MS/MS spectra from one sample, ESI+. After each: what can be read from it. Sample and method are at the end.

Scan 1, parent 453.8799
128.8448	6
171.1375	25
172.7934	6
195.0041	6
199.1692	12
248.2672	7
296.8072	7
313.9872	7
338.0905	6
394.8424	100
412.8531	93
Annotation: Reads as inorganic or metal-containing ion. Estimated probability 0.80. Elutes at 0.2 min.

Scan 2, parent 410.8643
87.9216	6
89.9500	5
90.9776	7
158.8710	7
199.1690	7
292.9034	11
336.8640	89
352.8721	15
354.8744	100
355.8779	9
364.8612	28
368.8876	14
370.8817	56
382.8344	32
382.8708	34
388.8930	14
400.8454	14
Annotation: Reads as inorganic or metal-containing ion. Estimated probability 0.80. Elutes at 0.2 min.

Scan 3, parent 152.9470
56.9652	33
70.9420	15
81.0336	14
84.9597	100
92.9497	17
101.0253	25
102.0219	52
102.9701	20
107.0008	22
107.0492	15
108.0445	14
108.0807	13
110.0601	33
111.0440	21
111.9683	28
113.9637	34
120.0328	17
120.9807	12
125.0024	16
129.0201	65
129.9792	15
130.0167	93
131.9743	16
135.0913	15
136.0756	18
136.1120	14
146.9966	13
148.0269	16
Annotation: No confident formula. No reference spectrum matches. Elutes at 0.2 min.

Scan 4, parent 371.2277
73.0286	10 <C3H5O2+>
87.0442	3
89.0597	100 <C4H9O2+ (piece *CCOCCO)>
133.0859	51 <C6H13O3+ (piece *CCOCCOCCO)>
177.1120	11 <C8H17O4+ (piece *CCOCCOCCOCCO)>
311.9441	3
327.2014	5 <C14H31O8+ (loss of C2H4O)>
330.9229	10
348.9331	6
350.8751	3
352.8711	8
Annotation: [M+H]+ of C16H34O9, probably Octaethylene glycol, OCCOCCOCCOCCOCCOCCOCCOCCO. Likely class: Organooxygen compounds. Estimated probability 0.89. Elutes at 0.2 min.
Candidates for C16H34O9 [M+H]+, with the chance of each: Octaethylene glycol, OCCOCCOCCOCCOCCOCCOCCOCCO 0.89; not listed 0.11

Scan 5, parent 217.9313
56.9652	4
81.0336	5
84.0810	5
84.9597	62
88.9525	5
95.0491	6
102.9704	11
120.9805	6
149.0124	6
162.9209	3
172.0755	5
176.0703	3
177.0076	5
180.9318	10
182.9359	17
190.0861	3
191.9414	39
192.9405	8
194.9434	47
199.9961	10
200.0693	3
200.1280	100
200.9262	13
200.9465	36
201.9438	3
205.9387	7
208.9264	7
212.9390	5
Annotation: Reads as inorganic or metal-containing ion. Estimated probability 0.80. Elutes at 0.2 min.

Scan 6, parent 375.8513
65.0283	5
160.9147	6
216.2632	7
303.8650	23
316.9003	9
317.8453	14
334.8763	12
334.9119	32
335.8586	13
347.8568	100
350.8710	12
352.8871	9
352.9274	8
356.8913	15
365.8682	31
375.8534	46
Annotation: Reads as inorganic or metal-containing ion. Estimated probability 0.80. Elutes at 0.2 min.

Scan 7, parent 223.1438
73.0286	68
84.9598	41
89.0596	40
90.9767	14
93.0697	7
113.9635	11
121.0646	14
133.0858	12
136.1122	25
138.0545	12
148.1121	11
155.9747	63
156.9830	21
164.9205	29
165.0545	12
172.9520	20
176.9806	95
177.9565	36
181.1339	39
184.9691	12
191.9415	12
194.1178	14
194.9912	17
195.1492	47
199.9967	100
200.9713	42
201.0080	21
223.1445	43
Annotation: Tentative composition C12H19N2O2+. A better scan would help confirm this. Some main peaks are unassigned, so the spectrum may be mixed. Elutes at 0.2 min.

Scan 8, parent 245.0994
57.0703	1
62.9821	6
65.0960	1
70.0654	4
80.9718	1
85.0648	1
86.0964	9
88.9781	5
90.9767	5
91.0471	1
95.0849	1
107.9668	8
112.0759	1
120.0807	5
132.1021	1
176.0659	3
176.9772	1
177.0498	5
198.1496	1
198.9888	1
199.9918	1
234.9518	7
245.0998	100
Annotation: Small ions: 120.0807 C8H10N+, 112.0759 C6H10NO+, 95.0849 C7H11+, 86.0964 C5H12N+, 85.0648 C5H9O+, 70.0654 C4H8N+, 57.0703 C4H9+. No confident formula. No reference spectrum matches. Elutes at 0.3 min.

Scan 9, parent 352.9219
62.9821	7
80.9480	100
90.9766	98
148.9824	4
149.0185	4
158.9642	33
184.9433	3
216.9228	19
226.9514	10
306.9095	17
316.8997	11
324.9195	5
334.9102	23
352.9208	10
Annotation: Reads as inorganic or metal-containing ion. Estimated probability 0.80. Elutes at 0.3 min.

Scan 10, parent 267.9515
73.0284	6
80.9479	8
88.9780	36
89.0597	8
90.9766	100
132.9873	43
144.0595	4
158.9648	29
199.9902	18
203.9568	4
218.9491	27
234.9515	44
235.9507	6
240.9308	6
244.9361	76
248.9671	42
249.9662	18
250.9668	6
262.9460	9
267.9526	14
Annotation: Reads as inorganic or metal-containing ion. Estimated probability 0.65. Elutes at 0.3 min.

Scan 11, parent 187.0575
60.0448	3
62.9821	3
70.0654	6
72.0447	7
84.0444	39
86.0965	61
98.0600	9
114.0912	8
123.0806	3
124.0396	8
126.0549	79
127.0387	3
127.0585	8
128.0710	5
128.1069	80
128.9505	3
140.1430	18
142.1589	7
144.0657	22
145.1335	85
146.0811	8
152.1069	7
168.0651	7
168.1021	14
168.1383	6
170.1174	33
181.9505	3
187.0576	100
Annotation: Small ions: 84.0444 C4H6NO+. No confident formula. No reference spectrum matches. Elutes at 0.3 min.

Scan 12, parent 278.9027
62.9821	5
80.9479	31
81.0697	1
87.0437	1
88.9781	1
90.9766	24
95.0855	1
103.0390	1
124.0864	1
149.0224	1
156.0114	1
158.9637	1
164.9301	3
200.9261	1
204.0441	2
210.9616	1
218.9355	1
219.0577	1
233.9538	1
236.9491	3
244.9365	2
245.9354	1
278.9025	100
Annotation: Reads as inorganic or metal-containing ion. Estimated probability 0.80. Elutes at 0.3 min.

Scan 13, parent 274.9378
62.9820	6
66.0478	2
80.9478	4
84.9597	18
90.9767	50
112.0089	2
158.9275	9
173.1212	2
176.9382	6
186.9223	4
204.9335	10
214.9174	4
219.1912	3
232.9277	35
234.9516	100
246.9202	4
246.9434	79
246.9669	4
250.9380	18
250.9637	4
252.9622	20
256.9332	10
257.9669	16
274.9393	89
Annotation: Neutral losses: CO to 246.9434, C2H2O to 232.9277. No confident formula. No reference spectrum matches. Elutes at 0.3 min.

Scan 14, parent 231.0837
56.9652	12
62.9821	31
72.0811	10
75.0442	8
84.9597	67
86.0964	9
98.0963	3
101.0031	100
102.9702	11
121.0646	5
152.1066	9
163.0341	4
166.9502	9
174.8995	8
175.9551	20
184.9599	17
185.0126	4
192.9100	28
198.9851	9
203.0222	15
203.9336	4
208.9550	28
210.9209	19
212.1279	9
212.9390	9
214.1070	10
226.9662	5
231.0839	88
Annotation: Tentative composition C8H16NaO6+. Another ion of the same compound would help confirm this. Some main peaks are unassigned, so the spectrum may be mixed. Elutes at 0.3 min.

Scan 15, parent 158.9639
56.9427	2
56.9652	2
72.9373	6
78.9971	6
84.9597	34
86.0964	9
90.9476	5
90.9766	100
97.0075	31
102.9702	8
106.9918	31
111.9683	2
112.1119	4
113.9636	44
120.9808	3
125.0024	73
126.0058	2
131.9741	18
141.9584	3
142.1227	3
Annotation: Reads as inorganic or metal-containing ion. Estimated probability 0.80. Elutes at 0.3 min.

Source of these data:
MS platform: Q Exactive
Study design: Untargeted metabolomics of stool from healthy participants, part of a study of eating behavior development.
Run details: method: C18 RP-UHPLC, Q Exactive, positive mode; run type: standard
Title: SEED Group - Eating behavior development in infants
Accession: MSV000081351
